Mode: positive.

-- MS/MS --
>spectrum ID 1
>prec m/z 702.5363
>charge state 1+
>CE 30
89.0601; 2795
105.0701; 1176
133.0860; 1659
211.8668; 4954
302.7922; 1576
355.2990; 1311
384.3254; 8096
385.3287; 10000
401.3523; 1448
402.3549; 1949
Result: Not annotated. The spectrum may be mixed. RT 7.5 min.

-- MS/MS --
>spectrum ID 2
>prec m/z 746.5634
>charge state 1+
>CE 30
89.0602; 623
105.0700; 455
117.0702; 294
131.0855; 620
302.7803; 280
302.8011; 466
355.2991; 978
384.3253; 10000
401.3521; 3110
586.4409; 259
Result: No annotation. The spectrum may be mixed. RT 7.5 min.

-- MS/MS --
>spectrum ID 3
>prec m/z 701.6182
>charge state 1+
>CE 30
105.0700; 696 "C8H9+"
117.0699; 597 "C9H9+"
131.0855; 1118 "C10H11+"
201.1633; 332
211.7986; 1528
302.7919; 410
355.2991; 1648
367.2989; 541
384.3253; 10000
401.3519; 2400
Result: Ion formula probably C44H81N2O4+. (p = 0.67). RT 7.5 min.
Possible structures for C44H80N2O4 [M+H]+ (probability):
- 32% CCCCCCC(O)CCCCCCCCCCC(=O)NCc1cccc(CNC(=O)CCCCCCCCCCC(O)CCCCCC)c1
- 68% not listed

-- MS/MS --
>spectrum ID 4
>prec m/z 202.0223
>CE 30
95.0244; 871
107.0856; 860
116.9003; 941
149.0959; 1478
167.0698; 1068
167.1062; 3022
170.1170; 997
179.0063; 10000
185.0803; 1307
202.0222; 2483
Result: Not annotated. The spectrum may be mixed. RT 7.5 min.

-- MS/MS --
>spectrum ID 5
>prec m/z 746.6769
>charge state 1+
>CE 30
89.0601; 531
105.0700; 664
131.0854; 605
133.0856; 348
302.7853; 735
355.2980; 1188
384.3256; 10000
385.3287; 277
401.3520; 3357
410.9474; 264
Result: No confident match or formula. RT 7.5 min.

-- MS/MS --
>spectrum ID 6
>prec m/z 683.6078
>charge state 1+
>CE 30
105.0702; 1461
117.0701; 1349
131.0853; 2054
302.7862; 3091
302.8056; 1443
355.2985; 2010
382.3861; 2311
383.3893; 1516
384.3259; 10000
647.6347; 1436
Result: Mass differences fit HCl to 647.6347. RT 7.5 min.

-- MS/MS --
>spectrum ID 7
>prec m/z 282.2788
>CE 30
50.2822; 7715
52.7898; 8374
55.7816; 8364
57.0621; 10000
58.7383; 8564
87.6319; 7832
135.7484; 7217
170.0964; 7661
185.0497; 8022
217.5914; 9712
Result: Ion formula probably C18H36NO+. Much of the strong signal is not assigned to this ion. RT 7.5 min.

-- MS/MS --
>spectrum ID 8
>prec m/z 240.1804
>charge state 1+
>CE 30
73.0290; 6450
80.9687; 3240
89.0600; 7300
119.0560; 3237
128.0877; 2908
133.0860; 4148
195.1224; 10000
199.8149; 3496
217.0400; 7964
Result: Ion formula probably C10H26NO5+. This spectrum alone may not be enough to confirm it. The spectrum may be mixed. RT 7.6 min.

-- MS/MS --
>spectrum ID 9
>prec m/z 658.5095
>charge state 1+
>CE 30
61.9806; 2236
89.0601; 10000 "C4H9O2+"
133.0859; 7588 "C6H13O3+"
213.2482; 1821
215.1518; 6836
237.2929; 1785
285.8456; 1873
331.9716; 1904
350.0191; 1855
355.2740; 1990
Result: Ion formula probably C33H72NO11+. This scan alone may not settle the call. (p = 0.70). RT 7.6 min.

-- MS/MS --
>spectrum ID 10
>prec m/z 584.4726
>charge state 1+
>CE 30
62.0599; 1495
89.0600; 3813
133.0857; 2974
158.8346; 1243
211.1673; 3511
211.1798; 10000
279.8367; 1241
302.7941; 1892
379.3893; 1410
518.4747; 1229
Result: Not annotated. RT 7.6 min.

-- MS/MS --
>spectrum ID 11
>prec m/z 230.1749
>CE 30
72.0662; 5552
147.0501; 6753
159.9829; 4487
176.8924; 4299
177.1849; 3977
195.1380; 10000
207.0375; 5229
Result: Ion formula probably C12H24NO3+. The spectrum may be mixed. RT 7.6 min.

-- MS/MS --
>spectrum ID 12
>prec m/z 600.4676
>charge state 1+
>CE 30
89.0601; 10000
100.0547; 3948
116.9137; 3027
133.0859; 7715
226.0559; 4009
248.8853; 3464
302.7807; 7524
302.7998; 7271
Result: Ion formula C30H66NO10+; adduct and structure open. Much of the strong signal is not assigned to this ion. RT 7.6 min.

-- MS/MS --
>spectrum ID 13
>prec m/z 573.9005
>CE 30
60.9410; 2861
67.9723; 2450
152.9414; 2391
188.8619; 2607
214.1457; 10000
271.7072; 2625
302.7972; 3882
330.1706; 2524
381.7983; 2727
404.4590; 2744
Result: Likely inorganic or metal-containing ion. (p = 0.65). RT 7.6 min.

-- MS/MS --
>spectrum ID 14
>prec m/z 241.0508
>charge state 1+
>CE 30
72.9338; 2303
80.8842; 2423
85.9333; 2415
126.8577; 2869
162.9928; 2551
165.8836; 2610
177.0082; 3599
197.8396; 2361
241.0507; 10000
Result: Likely inorganic or metal-containing ion. (p = 0.65) The spectrum may be mixed. RT 7.6 min.

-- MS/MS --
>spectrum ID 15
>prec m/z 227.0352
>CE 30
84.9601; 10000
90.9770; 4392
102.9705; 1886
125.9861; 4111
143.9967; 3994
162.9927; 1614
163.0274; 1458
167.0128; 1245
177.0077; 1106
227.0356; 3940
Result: Likely inorganic or metal-containing ion. (p = 0.80) The spectrum may be mixed. RT 7.6 min.

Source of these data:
Acquired on: Thermo Q Exactive HF-X Orbitrap
Study design: Hep3B liver cells expressing wild type or I148M mutant PNPLA3 were grown with or without oleic acid to study effects on the cellular lipidome. The design crosses genotype with oleic acid supplementation, with three biological replicates and technical injections each.
Run type: pooled QC
Method: data-dependent MS2, positive mode
This injection: chromatography: Reversed phase; Thermo Accucore C30 (150 x 2.1mm,2.6um); material: Hep3B Cells
Title: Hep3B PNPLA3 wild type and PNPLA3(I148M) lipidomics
